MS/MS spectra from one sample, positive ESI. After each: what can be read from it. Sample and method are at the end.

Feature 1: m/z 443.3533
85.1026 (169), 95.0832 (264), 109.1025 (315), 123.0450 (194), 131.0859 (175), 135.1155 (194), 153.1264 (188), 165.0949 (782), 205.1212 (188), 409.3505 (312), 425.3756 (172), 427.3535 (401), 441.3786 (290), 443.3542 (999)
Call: Ion formula probably C29H47O3+. RT = 465 s

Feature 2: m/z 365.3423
109.1017 (999, C8H13+), 121.0285 (90), 135.1190 (109), 149.0270 (409), 167.1415 (114), 170.1600 (143), 174.8023 (86), 176.9657 (95), 233.2297 (86), 239.2371 (247, C16H31O+), 307.2684 (76), 349.3102 (90, C23H41O2+), 365.3394 (166, precursor)
Call: Ion formula probably C24H45O2+. RT = 470 s

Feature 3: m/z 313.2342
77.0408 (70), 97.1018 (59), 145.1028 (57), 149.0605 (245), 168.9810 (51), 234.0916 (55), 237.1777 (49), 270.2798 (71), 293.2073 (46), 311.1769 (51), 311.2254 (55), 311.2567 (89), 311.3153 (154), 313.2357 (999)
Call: Fragments with one fitting formula: 97.1018 C7H13+. RT = 478 s

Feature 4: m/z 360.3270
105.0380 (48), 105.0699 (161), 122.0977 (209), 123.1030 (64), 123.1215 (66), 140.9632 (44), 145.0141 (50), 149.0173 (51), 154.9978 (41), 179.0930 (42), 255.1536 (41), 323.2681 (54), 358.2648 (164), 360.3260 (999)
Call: Ion C24H42NO+, likely [M+H]+ of C24H41NO; structure open. RT = 481 s

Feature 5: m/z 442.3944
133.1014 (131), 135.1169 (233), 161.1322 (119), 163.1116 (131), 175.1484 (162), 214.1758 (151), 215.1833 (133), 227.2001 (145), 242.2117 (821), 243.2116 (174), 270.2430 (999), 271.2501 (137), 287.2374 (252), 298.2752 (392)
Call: Fragments with one fitting formula: 135.1169 C10H15+, 133.1014 C10H13+. RT = 486 s

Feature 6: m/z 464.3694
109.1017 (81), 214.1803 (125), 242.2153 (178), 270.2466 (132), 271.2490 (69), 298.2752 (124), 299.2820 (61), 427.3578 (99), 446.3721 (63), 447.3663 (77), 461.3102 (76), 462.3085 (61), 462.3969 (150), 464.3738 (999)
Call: Fragments with one fitting formula: 109.1017 C8H13+. RT = 486 s

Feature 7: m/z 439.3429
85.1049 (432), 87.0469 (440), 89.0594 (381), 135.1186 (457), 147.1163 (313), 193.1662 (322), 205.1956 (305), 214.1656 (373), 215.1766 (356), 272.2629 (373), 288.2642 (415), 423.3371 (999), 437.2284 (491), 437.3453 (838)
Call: Fragments with one fitting formula: 89.0594 C4H9O2+. Often a marker: 89.0594 (polyethylene glycol unit); isomers are possible. RT = 492 s

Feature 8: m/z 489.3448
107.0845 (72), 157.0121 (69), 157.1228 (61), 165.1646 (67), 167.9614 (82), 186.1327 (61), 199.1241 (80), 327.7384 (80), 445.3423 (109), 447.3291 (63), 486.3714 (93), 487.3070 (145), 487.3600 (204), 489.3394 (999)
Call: Fragments with one fitting formula: 165.1646 C12H21+. RT = 492 s

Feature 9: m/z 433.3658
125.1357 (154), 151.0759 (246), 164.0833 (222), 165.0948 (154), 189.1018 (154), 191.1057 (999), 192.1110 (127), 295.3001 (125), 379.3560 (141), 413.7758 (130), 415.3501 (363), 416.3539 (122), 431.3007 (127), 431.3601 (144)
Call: No confident match or formula. RT = 506 s

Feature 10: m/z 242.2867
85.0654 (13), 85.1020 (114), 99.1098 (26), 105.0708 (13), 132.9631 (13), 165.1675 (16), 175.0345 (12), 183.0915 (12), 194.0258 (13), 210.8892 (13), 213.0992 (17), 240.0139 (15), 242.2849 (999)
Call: Fragments with one fitting formula: 85.1020 C6H13+. RT = 510 s

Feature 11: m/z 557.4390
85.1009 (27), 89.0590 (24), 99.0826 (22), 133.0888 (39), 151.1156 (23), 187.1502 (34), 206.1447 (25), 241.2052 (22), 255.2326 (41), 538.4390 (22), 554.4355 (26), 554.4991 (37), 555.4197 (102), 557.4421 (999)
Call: Fragments with one fitting formula: 85.1009 C6H13+. RT = 512 s

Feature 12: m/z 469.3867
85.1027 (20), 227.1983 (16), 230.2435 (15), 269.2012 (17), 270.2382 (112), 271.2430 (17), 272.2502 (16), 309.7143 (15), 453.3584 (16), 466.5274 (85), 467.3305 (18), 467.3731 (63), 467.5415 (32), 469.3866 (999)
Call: Unknown. RT = 513 s

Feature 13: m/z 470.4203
88.0758 (28), 106.0875 (41, C4H12NO2+), 226.2152 (34), 227.1997 (88), 242.2117 (42, C14H28NO2+), 270.2432 (999, C16H32NO2+), 271.2460 (173), 272.2526 (33), 288.2540 (140, C16H34NO3+), 298.2731 (48)
Call: [M+H]+ of C28H55NO4; a weak lead is 2-[dodecanoyl(2-hydroxyethyl)amino]ethyl dodecanoate, CCCCCCCCCCCC(=O)OCCN(CCO)C(=O)CCCCCCCCCCC or something close to it. Class: Fatty Acyls. RT = 515 s.
Ranked candidates for C28H55NO4 [M+H]+: 2-[dodecanoyl(2-hydroxyethyl)amino]ethyl dodecanoate, CCCCCCCCCCCC(=O)OCCN(CCO)C(=O)CCCCCCCCCCC: 0.67 | none of these: 0.33

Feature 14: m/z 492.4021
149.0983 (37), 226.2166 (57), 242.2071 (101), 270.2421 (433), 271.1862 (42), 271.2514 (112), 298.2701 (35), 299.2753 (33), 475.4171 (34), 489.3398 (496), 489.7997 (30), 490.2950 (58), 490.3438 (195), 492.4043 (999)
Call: Ion formula C28H55NNaO4+; adduct and structure open. This ion alone may not settle the call. RT = 516 s

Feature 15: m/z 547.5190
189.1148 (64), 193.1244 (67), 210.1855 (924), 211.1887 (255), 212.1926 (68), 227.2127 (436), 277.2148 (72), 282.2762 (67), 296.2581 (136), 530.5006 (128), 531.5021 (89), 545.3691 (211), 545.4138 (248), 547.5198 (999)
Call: Ranked ion formulas (unconfirmed): C35H67N2O2+ (46% of fragment height). RT = 517 s

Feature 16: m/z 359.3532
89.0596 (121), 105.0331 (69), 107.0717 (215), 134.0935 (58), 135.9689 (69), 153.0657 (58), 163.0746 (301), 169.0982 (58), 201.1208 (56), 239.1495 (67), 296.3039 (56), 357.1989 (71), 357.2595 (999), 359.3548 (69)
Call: Fragments with one fitting formula: 107.0717 C4H11O3+, 89.0596 C4H9O2+. RT = 517 s

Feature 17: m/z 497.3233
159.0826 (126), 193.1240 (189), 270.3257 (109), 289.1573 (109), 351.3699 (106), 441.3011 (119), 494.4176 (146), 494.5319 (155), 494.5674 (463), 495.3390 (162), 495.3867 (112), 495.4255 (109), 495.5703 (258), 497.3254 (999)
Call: No confident match or formula. RT = 525 s

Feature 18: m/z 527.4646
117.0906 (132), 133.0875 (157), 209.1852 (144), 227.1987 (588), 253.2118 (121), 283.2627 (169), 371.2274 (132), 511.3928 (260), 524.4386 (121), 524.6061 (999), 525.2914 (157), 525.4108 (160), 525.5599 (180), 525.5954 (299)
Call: Ion formula probably C32H63O5+. A better scan would help confirm this. Some main peaks are unassigned, so the spectrum may be mixed. RT = 527 s

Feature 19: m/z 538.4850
108.0829 (30), 133.0891 (36), 276.2668 (71), 281.2958 (179), 282.2807 (999, C18H36NO+), 283.2833 (168), 284.2860 (37), 299.3038 (207), 300.3062 (41), 311.2978 (33), 502.4621 (37), 520.4745 (94, C33H62NO3+), 521.4855 (37), 536.6102 (108)
Call: Ion formula probably C33H64NO4+. RT = 536 s

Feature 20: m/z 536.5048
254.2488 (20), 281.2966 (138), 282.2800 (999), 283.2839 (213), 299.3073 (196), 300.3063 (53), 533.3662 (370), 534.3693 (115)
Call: Ion formula probably C34H66NO3+. Some main peaks are unassigned, so the spectrum may be mixed. RT = 538 s

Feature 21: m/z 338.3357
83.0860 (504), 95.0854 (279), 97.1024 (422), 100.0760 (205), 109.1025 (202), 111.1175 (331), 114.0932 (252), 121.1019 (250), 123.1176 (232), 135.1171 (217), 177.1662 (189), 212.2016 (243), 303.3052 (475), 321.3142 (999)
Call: Fragments with one fitting formula: 135.1171 C10H15+, 123.1176 C9H15+, 121.1019 C9H13+, 111.1175 C8H15+, 109.1025 C8H13+, 97.1024 C7H13+, 95.0854 C7H11+, 83.0860 C6H11+. RT = 539 s

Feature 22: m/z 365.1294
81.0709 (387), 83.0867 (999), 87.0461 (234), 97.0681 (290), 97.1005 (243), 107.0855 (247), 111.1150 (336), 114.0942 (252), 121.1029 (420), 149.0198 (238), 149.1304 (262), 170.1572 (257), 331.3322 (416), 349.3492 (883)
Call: Fragments with one fitting formula: 107.0855 C8H11+, 83.0867 C6H11+, 81.0709 C6H9+. RT = 540 s

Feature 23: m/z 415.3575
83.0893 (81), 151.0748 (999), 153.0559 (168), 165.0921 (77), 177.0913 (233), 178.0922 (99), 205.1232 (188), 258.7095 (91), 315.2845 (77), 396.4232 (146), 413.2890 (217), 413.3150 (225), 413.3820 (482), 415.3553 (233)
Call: Fragments with one fitting formula: 153.0559 C8H9O3+. RT = 540 s

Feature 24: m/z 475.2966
175.0164 (68, C6H8O4P+), 251.0478 (597, C12H12O4P+), 252.0535 (192), 307.1089 (389), 313.2826 (47), 363.1721 (792, C20H28O4P+), 364.1726 (105), 365.1774 (71), 419.2345 (999, C24H36O4P+), 420.2378 (247), 472.3341 (192), 473.3364 (173), 473.3959 (62), 475.2982 (507, precursor)
Call: Ion C28H44O4P+, likely [M+H]+ of C28H43O4P; structure open. Class: Organic phosphoric acids and derivatives. RT = 541 s.
Ranked candidates for C28H43O4P [M+H]+: bis(2,4-ditert-butylphenyl) hydrogen phosphate, CC(C)(C)c1ccc(OP(=O)(O)Oc2ccc(C(C)(C)C)cc2C(C)(C)C)c(C(C)(C)C)c1: 0.30 | bis(2,6-ditert-butylphenyl) hydrogen phosphate, CC(C)(C)c1cccc(C(C)(C)C)c1OP(=O)(O)Oc1c(C(C)(C)C)cccc1C(C)(C)C: 0.07 | CC(C)(C)CC(C)(C)c1ccc(OP(=O)(O)Oc2ccc(C(C)(C)CC(C)(C)C)cc2)cc1: 0.04 | bis(3,5-ditert-butylphenyl) hydrogen phosphate, CC(C)(C)c1cc(OP(=O)(O)Oc2cc(C(C)(C)C)cc(C(C)(C)C)c2)cc(C(C)(C)C)c1: 0.03 | none of these: 0.56

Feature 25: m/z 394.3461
134.0976 (173, C9H12N+), 135.1019 (19), 149.0251 (16), 159.1167 (16, C12H15+), 159.9534 (14), 268.1837 (14), 322.2534 (64, C23H32N+ (*C(C)(C)c1ccc(Nc2ccc(C(C)(C)CC(C)(C)C)cc2)cc1)), 323.2541 (27), 324.1296 (17), 337.1713 (14), 377.3260 (29), 377.7440 (16), 379.3028 (50), 394.3484 (999, precursor)
Call: Likely DODPA, CC(C)(C)CC(C)(C)c1ccc(Nc2ccc(C(C)(C)CC(C)(C)C)cc2)cc1 (C28H43N, [M+H]+). Class: Benzene and substituted derivatives. RT = 541 s.
Ranked candidates for C28H43N [M+H]+: DODPA, CC(C)(C)CC(C)(C)c1ccc(Nc2ccc(C(C)(C)CC(C)(C)C)cc2)cc1: 0.82 | none of these: 0.18

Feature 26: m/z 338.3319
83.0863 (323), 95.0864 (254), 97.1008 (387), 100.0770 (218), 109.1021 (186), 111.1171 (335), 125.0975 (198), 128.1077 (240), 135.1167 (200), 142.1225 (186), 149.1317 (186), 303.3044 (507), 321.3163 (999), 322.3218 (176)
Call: Fragments with one fitting formula: 135.1167 C10H15+, 128.1077 C7H14NO+, 125.0975 C8H13O+, 111.1171 C8H15+, 109.1021 C8H13+, 100.0770 C5H10NO+, 97.1008 C7H13+, 95.0864 C7H11+, 83.0863 C6H11+. RT = 544 s

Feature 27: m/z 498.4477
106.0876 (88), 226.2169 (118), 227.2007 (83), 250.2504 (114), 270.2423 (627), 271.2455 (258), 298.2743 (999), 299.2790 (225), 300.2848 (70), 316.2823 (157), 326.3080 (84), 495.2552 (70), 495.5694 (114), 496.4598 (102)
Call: Fragments with one fitting formula: 106.0876 C4H12NO2+. RT = 545 s

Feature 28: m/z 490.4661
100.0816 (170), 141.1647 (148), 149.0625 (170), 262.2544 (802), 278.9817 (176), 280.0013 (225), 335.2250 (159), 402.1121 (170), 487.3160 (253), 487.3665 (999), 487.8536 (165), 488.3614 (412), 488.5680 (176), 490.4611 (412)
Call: Fragments with one fitting formula: 141.1647 C10H21+. RT = 545 s

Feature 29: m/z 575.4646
108.0867 (9), 117.0907 (16, C6H13O2+), 166.1293 (9), 175.1333 (11, C9H19O3+), 291.1928 (8, C16H28NaO3+), 293.2101 (71, C16H30NaO3+), 294.2109 (17), 321.2404 (99, C18H34NaO3+), 322.2475 (22), 323.2575 (10, C18H36NaO3+), 572.4414 (14), 573.3680 (10), 573.4430 (22), 575.4655 (999, precursor)
Call: Ion formula probably C34H64NaO5+. This ion alone may not settle the call. RT = 551 s

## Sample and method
Mass spectrometer: maXis
Run type: blank
Dataset: Danone fermentation study
